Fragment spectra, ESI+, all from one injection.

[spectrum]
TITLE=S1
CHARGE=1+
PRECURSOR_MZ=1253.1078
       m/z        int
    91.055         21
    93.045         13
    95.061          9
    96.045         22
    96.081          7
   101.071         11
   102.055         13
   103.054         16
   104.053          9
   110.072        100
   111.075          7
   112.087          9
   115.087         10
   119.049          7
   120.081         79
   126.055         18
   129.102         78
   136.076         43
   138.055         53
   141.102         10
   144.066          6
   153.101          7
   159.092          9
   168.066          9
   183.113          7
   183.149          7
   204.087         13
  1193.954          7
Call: By mass alone: 159.092 C10H11N2+, 144.066 C6H10NO3+, 120.081 C8H10N+, 115.087 C5H11N2O+, 112.087 C5H10N3+, 110.072 C5H8N3+, 103.054 C8H7+, 102.055 C4H8NO2+, 101.071 C4H9N2O+, 96.081 C6H10N+, 96.045 C5H6NO+, 95.061 C5H7N2+, 93.045 C5H5N2+, 91.055 C7H7+. Commonly read as 120.081 (phenylalanine immonium), 110.072 (histidine immonium), 91.055 (benzyl or tropylium), though other structures fit. Formula: undetermined. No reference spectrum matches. RT = 6.0 min

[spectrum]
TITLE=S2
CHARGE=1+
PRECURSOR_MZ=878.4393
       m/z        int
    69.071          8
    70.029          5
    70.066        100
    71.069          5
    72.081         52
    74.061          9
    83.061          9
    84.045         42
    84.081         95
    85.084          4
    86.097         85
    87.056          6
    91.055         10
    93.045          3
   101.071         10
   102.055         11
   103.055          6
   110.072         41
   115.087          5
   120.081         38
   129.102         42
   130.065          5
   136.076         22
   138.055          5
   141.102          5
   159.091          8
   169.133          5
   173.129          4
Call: By mass alone: 130.065 C9H8N+, 120.081 C8H10N+, 110.072 C5H8N3+, 103.055 C8H7+, 102.055 C4H8NO2+, 101.071 C4H9N2O+, 91.055 C7H7+, 87.056 C3H7N2O+, 86.097 C5H12N+, 84.081 C5H10N+, 84.045 C4H6NO+, 83.061 C4H7N2+, 74.061 C3H8NO+, 72.081 C4H10N+, 70.066 C4H8N+, 69.071 C5H9+. Commonly read as 120.081 (phenylalanine immonium), 110.072 (histidine immonium), 84.081 (lysine or pipecolate immonium), though other structures fit. Formula: undetermined. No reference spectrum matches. RT = 6.0 min

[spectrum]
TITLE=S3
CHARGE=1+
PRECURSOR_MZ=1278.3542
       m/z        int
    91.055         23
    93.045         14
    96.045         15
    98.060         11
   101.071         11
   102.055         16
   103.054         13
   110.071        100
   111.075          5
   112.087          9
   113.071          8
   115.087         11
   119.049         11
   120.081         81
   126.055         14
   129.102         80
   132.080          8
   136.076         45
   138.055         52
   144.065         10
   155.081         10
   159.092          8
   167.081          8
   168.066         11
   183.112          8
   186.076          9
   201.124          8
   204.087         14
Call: By mass alone: 159.092 C10H11N2+, 132.080 C9H10N+, 120.081 C8H10N+, 115.087 C5H11N2O+, 113.071 C5H9N2O+, 112.087 C5H10N3+, 110.071 C5H8N3+, 103.054 C8H7+, 102.055 C4H8NO2+, 101.071 C4H9N2O+, 98.060 C5H8NO+, 96.045 C5H6NO+, 93.045 C5H5N2+, 91.055 C7H7+. Commonly read as 120.081 (phenylalanine immonium), 110.071 (histidine immonium), 91.055 (benzyl or tropylium), though other structures fit. Formula: undetermined. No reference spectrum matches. RT = 6.0 min

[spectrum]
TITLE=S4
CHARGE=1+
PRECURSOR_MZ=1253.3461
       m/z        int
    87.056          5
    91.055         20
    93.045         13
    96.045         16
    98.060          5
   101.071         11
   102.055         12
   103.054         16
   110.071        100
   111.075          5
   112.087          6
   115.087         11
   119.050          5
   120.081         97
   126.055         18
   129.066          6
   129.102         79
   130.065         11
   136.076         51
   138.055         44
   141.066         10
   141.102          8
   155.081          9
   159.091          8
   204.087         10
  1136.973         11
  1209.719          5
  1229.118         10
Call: By mass alone: 141.066 C6H9N2O2+, 130.065 C9H8N+, 129.066 C5H9N2O2+, 120.081 C8H10N+, 115.087 C5H11N2O+, 112.087 C5H10N3+, 110.071 C5H8N3+, 103.054 C8H7+, 102.055 C4H8NO2+, 101.071 C4H9N2O+, 98.060 C5H8NO+, 96.045 C5H6NO+, 93.045 C5H5N2+, 91.055 C7H7+, 87.056 C3H7N2O+. Commonly read as 120.081 (phenylalanine immonium), 110.071 (histidine immonium), 91.055 (benzyl or tropylium), though other structures fit. Formula: undetermined. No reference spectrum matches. RT = 6.1 min

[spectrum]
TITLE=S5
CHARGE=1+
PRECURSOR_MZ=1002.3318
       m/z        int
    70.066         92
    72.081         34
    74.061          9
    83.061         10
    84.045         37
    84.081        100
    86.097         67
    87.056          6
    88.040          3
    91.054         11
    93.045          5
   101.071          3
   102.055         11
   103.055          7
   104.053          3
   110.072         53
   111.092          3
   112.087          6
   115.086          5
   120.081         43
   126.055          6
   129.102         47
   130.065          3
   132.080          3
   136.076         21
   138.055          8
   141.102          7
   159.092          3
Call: By mass alone: 120.081 C8H10N+, 115.086 C5H11N2O+, 112.087 C5H10N3+, 110.072 C5H8N3+, 103.055 C8H7+, 102.055 C4H8NO2+, 93.045 C5H5N2+, 91.054 C7H7+, 87.056 C3H7N2O+, 86.097 C5H12N+, 84.081 C5H10N+, 84.045 C4H6NO+, 83.061 C4H7N2+, 74.061 C3H8NO+, 72.081 C4H10N+, 70.066 C4H8N+. Commonly read as 120.081 (phenylalanine immonium), 110.072 (histidine immonium), 86.097 (leucine or isoleucine immonium), though other structures fit. Formula: undetermined. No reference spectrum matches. RT = 6.1 min

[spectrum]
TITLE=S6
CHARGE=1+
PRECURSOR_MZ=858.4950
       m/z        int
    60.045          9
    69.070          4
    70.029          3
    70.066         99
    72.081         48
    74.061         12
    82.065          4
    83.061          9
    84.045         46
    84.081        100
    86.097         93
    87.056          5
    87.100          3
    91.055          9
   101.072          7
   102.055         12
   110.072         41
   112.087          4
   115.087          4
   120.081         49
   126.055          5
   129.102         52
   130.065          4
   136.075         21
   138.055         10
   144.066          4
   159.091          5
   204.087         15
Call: By mass alone: 120.081 C8H10N+, 110.072 C5H8N3+, 102.055 C4H8NO2+, 101.072 C4H9N2O+, 91.055 C7H7+, 87.056 C3H7N2O+, 86.097 C5H12N+, 84.081 C5H10N+, 84.045 C4H6NO+, 83.061 C4H7N2+, 74.061 C3H8NO+, 72.081 C4H10N+, 70.066 C4H8N+, 60.045 C2H6NO+. Commonly read as 120.081 (phenylalanine immonium), 110.072 (histidine immonium), 86.097 (leucine or isoleucine immonium), though other structures fit. Formula: undetermined. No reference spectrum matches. RT = 6.1 min

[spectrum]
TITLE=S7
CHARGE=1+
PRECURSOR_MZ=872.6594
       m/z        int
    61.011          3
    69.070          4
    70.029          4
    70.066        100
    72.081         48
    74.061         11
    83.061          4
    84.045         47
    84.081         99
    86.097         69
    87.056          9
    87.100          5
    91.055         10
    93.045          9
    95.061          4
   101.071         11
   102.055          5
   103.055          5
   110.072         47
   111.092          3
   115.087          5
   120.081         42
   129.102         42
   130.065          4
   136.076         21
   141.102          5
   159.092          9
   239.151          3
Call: By mass alone: 159.092 C10H11N2+, 120.081 C8H10N+, 110.072 C5H8N3+, 103.055 C8H7+, 101.071 C4H9N2O+, 93.045 C5H5N2+, 91.055 C7H7+, 87.056 C3H7N2O+, 86.097 C5H12N+, 84.081 C5H10N+, 84.045 C4H6NO+, 74.061 C3H8NO+, 72.081 C4H10N+, 70.066 C4H8N+. Commonly read as 120.081 (phenylalanine immonium), 110.072 (histidine immonium), 86.097 (leucine or isoleucine immonium), though other structures fit. Formula: undetermined. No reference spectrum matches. RT = 6.1 min

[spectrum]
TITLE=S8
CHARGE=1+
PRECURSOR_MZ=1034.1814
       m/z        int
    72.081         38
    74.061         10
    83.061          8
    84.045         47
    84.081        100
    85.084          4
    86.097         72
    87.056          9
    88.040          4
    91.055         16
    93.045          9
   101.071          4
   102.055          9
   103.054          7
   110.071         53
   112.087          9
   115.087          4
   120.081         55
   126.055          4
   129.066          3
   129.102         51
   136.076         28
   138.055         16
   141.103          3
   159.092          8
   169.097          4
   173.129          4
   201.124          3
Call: By mass alone: 159.092 C10H11N2+, 120.081 C8H10N+, 112.087 C5H10N3+, 110.071 C5H8N3+, 103.054 C8H7+, 102.055 C4H8NO2+, 93.045 C5H5N2+, 91.055 C7H7+, 87.056 C3H7N2O+, 86.097 C5H12N+, 84.081 C5H10N+, 84.045 C4H6NO+, 83.061 C4H7N2+, 74.061 C3H8NO+, 72.081 C4H10N+. Commonly read as 120.081 (phenylalanine immonium), 110.071 (histidine immonium), 91.055 (benzyl or tropylium), though other structures fit. Formula: undetermined. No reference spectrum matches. RT = 6.1 min

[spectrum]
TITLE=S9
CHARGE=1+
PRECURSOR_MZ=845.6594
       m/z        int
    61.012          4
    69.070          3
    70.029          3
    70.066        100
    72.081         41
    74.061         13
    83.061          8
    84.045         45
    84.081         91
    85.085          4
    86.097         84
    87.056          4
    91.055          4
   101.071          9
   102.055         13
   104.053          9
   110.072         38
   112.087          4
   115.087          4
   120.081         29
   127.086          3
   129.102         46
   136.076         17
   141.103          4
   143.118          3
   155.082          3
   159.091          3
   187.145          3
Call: By mass alone: 120.081 C8H10N+, 110.072 C5H8N3+, 102.055 C4H8NO2+, 101.071 C4H9N2O+, 86.097 C5H12N+, 84.081 C5H10N+, 84.045 C4H6NO+, 83.061 C4H7N2+, 74.061 C3H8NO+, 72.081 C4H10N+, 70.066 C4H8N+. Commonly read as 120.081 (phenylalanine immonium), 110.072 (histidine immonium), 86.097 (leucine or isoleucine immonium), though other structures fit. Formula: undetermined. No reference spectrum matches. RT = 6.1 min

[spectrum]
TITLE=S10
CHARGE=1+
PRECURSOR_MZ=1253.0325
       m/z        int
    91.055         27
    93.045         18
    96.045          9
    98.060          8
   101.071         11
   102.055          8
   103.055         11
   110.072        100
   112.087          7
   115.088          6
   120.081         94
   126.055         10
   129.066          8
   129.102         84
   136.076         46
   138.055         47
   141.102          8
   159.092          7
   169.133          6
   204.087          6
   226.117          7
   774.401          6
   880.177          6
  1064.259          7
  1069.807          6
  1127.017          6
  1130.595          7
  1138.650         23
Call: By mass alone: 159.092 C10H11N2+, 129.066 C5H9N2O2+, 126.055 C6H8NO2+, 120.081 C8H10N+, 115.088 C5H11N2O+, 112.087 C5H10N3+, 110.072 C5H8N3+, 103.055 C8H7+, 102.055 C4H8NO2+, 101.071 C4H9N2O+, 98.060 C5H8NO+, 96.045 C5H6NO+, 93.045 C5H5N2+, 91.055 C7H7+. Commonly read as 120.081 (phenylalanine immonium), 110.072 (histidine immonium), 91.055 (benzyl or tropylium), though other structures fit. Formula: undetermined. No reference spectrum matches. RT = 6.2 min

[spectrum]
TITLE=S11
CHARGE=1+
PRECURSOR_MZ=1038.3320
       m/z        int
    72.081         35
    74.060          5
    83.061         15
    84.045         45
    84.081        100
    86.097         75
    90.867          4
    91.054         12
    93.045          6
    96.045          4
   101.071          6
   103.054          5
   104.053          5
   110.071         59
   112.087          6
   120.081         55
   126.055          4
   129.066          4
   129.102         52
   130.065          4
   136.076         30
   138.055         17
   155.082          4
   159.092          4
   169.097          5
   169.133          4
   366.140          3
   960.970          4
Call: By mass alone: 136.076 C8H10NO+, 120.081 C8H10N+, 112.087 C5H10N3+, 110.071 C5H8N3+, 101.071 C4H9N2O+, 93.045 C5H5N2+, 91.054 C7H7+, 86.097 C5H12N+, 84.081 C5H10N+, 84.045 C4H6NO+, 83.061 C4H7N2+, 72.081 C4H10N+. Commonly read as 136.076 (tyrosine immonium), 120.081 (phenylalanine immonium), 110.071 (histidine immonium), though other structures fit. Formula: undetermined. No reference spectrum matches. RT = 6.2 min

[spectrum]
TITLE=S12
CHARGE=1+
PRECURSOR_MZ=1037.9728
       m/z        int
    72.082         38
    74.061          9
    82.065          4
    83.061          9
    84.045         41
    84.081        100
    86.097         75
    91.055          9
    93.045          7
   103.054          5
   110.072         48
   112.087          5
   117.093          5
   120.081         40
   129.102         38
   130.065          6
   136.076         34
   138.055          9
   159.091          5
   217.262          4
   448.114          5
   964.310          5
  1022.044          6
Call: By mass alone: 130.065 C9H8N+, 120.081 C8H10N+, 112.087 C5H10N3+, 110.072 C5H8N3+, 93.045 C5H5N2+, 91.055 C7H7+, 86.097 C5H12N+, 84.081 C5H10N+, 84.045 C4H6NO+, 83.061 C4H7N2+, 74.061 C3H8NO+, 72.082 C4H10N+. Commonly read as 120.081 (phenylalanine immonium), 110.072 (histidine immonium), 86.097 (leucine or isoleucine immonium), though other structures fit. Formula: undetermined. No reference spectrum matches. RT = 6.2 min

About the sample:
Organism: Mus musculus
Acquired on: Q Exactive
Study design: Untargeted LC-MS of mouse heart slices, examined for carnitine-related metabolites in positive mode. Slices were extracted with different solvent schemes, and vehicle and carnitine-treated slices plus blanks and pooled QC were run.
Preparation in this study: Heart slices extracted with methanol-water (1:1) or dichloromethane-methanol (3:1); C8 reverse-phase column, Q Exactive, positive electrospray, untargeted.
Material: heart slices
Extract: methanol-water (1:1)
Latitude and longitude as deposited: 35.19 N, 97.44 W
Method: C8 column, positive mode, Q Exactive
Study: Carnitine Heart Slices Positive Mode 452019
